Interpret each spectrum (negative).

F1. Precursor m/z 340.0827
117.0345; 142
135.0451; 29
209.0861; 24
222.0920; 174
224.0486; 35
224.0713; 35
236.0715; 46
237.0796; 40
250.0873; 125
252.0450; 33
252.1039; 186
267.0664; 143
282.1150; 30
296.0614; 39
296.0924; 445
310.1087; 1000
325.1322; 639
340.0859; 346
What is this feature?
Best ion formula, uncertain: C18H14NO6-. CE 27.5.

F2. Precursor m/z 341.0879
135.0452; 724 [C8H7O2-]
161.0242; 30
179.0350; 1000 [C9H7O4-]
221.0468; 28
281.0669; 34
341.0862; 183 [precursor]
What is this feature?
Likely Caffeic acid 3-glucoside, O=C(O)C=Cc1ccc(O)c(OC2OC(CO)C(O)C(O)C2O)c1 or a close isomer (C15H18O9, [M-H]-). Likely class: Organooxygen compounds. CE 27.5.
Candidates for C15H18O9 [M-H]-, with the chance of each: Glucocaffeic acid, O=C(O)C=Cc1ccc(OC2OC(CO)C(O)C(O)C2O)c(O)c1, p=0.10 | Caffeic acid hexoside, O=C(C=Cc1ccc(O)c(O)c1)OC1OC(CO)C(O)C(O)C1O, p=0.10 | Caffeic acid 3-glucoside, O=C(O)C=Cc1ccc(O)c(OC2OC(CO)C(O)C(O)C2O)c1, p=0.06 | other, p=0.74

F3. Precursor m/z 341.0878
59.0137; 22
89.0243; 22
135.0452; 546 [C8H7O2-]
179.0350; 1000 [C9H7O4-]
341.0892; 45 [precursor]
Annotation?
Likely Caffeic acid 3-glucoside, O=C(O)C=Cc1ccc(O)c(OC2OC(CO)C(O)C(O)C2O)c1 or a close isomer (C15H18O9, [M-H]-). Likely class: Organooxygen compounds. CE 27.5.
Candidates for C15H18O9 [M-H]-, with the chance of each: Glucocaffeic acid, O=C(O)C=Cc1ccc(OC2OC(CO)C(O)C(O)C2O)c(O)c1, p=0.10 | Caffeic acid hexoside, O=C(C=Cc1ccc(O)c(O)c1)OC1OC(CO)C(O)C(O)C1O, p=0.10 | Caffeic acid 3-glucoside, O=C(O)C=Cc1ccc(O)c(OC2OC(CO)C(O)C(O)C2O)c1, p=0.06 | other, p=0.74

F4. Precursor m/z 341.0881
135.0453; 629 [C8H7O2-]
179.0351; 1000 [C9H7O4-]
311.1122; 115
326.1355; 77
341.0880; 299 [precursor]
Which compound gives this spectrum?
[M-H]- of C15H18O9; a weak lead is Caffeic acid hexoside, O=C(C=Cc1ccc(O)c(O)c1)OC1OC(CO)C(O)C(O)C1O or something close to it. CE 27.5.
Candidates for C15H18O9 [M-H]-, with the chance of each: Caffeic acid 3-glucoside, O=C(O)C=Cc1ccc(O)c(OC2OC(CO)C(O)C(O)C2O)c1, p=0.27 | Caffeic acid hexoside, O=C(C=Cc1ccc(O)c(O)c1)OC1OC(CO)C(O)C(O)C1O, p=0.09 | Glucocaffeic acid, O=C(O)C=Cc1ccc(OC2OC(CO)C(O)C(O)C2O)c(O)c1, p=0.07 | O=C(O)C=Cc1cc(O)cc(OC2OC(CO)C(O)C(O)C2O)c1, p=0.05 | other, p=0.52

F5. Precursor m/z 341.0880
59.0138; 39
71.0137; 32
89.0244; 42 [C3H5O3-]
135.0453; 535 [C8H7O2-]
179.0351; 1000 [C9H7O4-]
341.0877; 41 [precursor]
Best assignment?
Likely Caffeic acid 3-glucoside, O=C(O)C=Cc1ccc(O)c(OC2OC(CO)C(O)C(O)C2O)c1 or a close isomer (C15H18O9, [M-H]-). Likely class: Organooxygen compounds. CE 27.5.
Candidates for C15H18O9 [M-H]-, with the chance of each: Glucocaffeic acid, O=C(O)C=Cc1ccc(OC2OC(CO)C(O)C(O)C2O)c(O)c1, p=0.10 | Caffeic acid hexoside, O=C(C=Cc1ccc(O)c(O)c1)OC1OC(CO)C(O)C(O)C1O, p=0.10 | Caffeic acid 3-glucoside, O=C(O)C=Cc1ccc(O)c(OC2OC(CO)C(O)C(O)C2O)c1, p=0.06 | other, p=0.74

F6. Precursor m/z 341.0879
59.0138; 53 [C2H3O2-]
71.0138; 32
89.0244; 58 [C3H5O3-]
101.0245; 23
113.0246; 24
135.0452; 573 [C8H7O2-]
179.0350; 1000 [C9H7O4-]
311.1118; 80
326.1009; 54
326.1363; 42
341.0879; 276 [precursor]
What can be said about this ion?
Likely Caffeic acid 3-glucoside, O=C(O)C=Cc1ccc(O)c(OC2OC(CO)C(O)C(O)C2O)c1 or a close isomer (C15H18O9, [M-H]-). Likely class: Organooxygen compounds. CE 27.5.
Candidates for C15H18O9 [M-H]-, with the chance of each: Glucocaffeic acid, O=C(O)C=Cc1ccc(OC2OC(CO)C(O)C(O)C2O)c(O)c1, p=0.10 | Caffeic acid hexoside, O=C(C=Cc1ccc(O)c(O)c1)OC1OC(CO)C(O)C(O)C1O, p=0.10 | Caffeic acid 3-glucoside, O=C(O)C=Cc1ccc(O)c(OC2OC(CO)C(O)C(O)C2O)c1, p=0.06 | other, p=0.74

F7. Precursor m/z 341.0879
59.0138; 30
135.0453; 1000 [C8H7O2-]
161.0245; 126 [C9H5O3-]
179.0350; 74 [C9H7O4-]
203.0352; 66 [C11H7O4-]
341.0869; 73 [precursor]
What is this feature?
Likely Caffeic acid 3-glucoside, O=C(O)C=Cc1ccc(O)c(OC2OC(CO)C(O)C(O)C2O)c1 or a close isomer (C15H18O9, [M-H]-). Likely class: Organooxygen compounds. CE 27.5.
Candidates for C15H18O9 [M-H]-, with the chance of each: Glucocaffeic acid, O=C(O)C=Cc1ccc(OC2OC(CO)C(O)C(O)C2O)c(O)c1, p=0.10 | Caffeic acid hexoside, O=C(C=Cc1ccc(O)c(O)c1)OC1OC(CO)C(O)C(O)C1O, p=0.10 | Caffeic acid 3-glucoside, O=C(O)C=Cc1ccc(O)c(OC2OC(CO)C(O)C(O)C2O)c1, p=0.06 | other, p=0.74

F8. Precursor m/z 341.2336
105.0193; 23
253.2175; 1000 [C16H29O2-]
279.2694; 403
323.2595; 127
341.2323; 50 [precursor]
Annotation?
C19H33O5-; most likely C19H34O5 as [M-H]-. No structure assigned. CE 27.5.

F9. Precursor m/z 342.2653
74.0247; 631 [C2H4NO2-]
81.0856; 14
97.0659; 13
104.0354; 147 [C3H6NO3-]
237.2224; 158 [C16H29O-]
266.2494; 25
268.2652; 70 [C17H34NO-]
280.2652; 302 [C18H34NO-]
294.2436; 222 [C18H32NO2-]
301.8260; 17
312.2554; 142 [C18H34NO3-]
336.0511; 17
342.2655; 1000 [precursor]
What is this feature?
Likely Ser-C16:0, CCCCCCCCCCCCCCCC(=O)NC(CO)C(=O)O or a close isomer (C19H37NO4, [M-H]-). Likely class: Carboxylic acids and derivatives. CE 27.5.
Candidates for C19H37NO4 [M-H]-, with the chance of each: Ser-C16:0, CCCCCCCCCCCCCCCC(=O)NC(CO)C(=O)O, p=0.86 | other, p=0.14

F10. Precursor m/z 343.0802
78.9591; 1000 [O3P-]
96.9695; 53 [H2O4P-]
343.0801; 443 [precursor]
What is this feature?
Best ion formula, uncertain: C11H20O10P-. CE 27.5.
Candidates for C11H21O10P [M-H]-, with the chance of each: CC1OC(OP(=O)(O)OC2C(CO)OC(C)C2O)C(O)C1O, p=0.28 | other, p=0.72

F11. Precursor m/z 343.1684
59.0139; 101 [C2H3O2-]
65.0398; 50 [C5H5-]
71.0502; 73 [C4H7O-]
72.9931; 197 [C2HO3-]
97.0660; 118 [C6H9O-]
121.0657; 98 [C8H9O-]
125.0970; 252 [C8H13O-]
127.1132; 56 [C8H15O-]
129.0922; 114 [C7H13O2-]
137.0963; 53
141.0919; 194 [C8H13O2-]
153.0922; 91 [C9H13O2-]
155.1083; 101 [C9H15O2-]
160.0533; 48
171.1026; 613 [C9H15O3-]
185.1185; 243 [C10H17O3-]
187.0977; 60 [C9H15O4-]
197.1188; 104 [C11H17O3-]
201.1128; 598 [C10H17O4-]
209.1189; 298 [C12H17O3-]
213.1139; 114 [C11H17O4-]
215.1082; 50
225.1140; 58 [C12H17O4-]
231.9853; 48
265.1801; 65 [C16H25O3-]
279.1984; 70
281.2119; 99
289.1820; 106 [C18H25O3-]
299.1638; 61
307.1917; 1000 [C18H27O4-]
308.9661; 53
315.1561; 63
325.2030; 103
343.1725; 98 [precursor]
What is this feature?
C18H28ClO4-; most likely C18H28O4 as [M+Cl]-. No structure assigned. CE 27.5.

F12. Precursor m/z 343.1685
50.9302; 363
59.0137; 494 [C2H3O2-]
63.9656; 389
89.0843; 439
115.0761; 748 [C6H11O2-]
183.1400; 924 [C11H19O2-]
281.1923; 559
289.1839; 615
307.1921; 1000 [C18H27O4-]
Identity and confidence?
Best ion formula, uncertain: C18H28ClO4-. CE 27.5.

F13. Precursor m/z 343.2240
59.0138; 44 [C2H3O2-]
111.0815; 297 [C7H11O-]
128.1082; 28
172.0980; 1000 [C8H14NO3-]
What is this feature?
Best ion formula, uncertain: C17H31N2O5-. CE 27.5.

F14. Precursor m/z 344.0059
104.9280; 41
114.0198; 30 [C4H4NO3-]
151.0512; 129
158.9730; 56
202.9634; 58
212.0013; 27
216.9787; 37
226.9776; 58
228.0309; 68
245.9981; 28
254.0106; 462 [C14H8NS2-]
256.0159; 44
283.9804; 28
286.0010; 132 [C14H8NO2S2-]
300.0046; 43
325.9950; 27
344.0039; 1000 [precursor]
Best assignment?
Best ion formula, uncertain: C16H10NO4S2-. CE 27.5.

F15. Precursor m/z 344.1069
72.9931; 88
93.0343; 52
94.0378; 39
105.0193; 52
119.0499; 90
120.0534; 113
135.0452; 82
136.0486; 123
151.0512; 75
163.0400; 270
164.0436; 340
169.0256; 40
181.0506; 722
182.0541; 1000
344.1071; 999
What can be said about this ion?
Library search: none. Formula: undetermined. Mass differences fit C6H10O5 to 182.0541, C6H12O6 to 164.0436. Small ions: 105.0193 C3H5O4-, 72.9931 C2HO3-. CE 27.5.

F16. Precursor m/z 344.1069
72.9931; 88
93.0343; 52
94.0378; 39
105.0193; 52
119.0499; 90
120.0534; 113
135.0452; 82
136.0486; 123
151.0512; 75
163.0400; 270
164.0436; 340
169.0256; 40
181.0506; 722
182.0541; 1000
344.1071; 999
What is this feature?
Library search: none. Formula: undetermined. Mass differences fit C6H10O5 to 182.0541, C6H12O6 to 164.0436. Small ions: 105.0193 C3H5O4-, 72.9931 C2HO3-. CE 27.5.

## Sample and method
Species named by the depositors: Coptis chinensis
Acquired on: Q Exactive
Study: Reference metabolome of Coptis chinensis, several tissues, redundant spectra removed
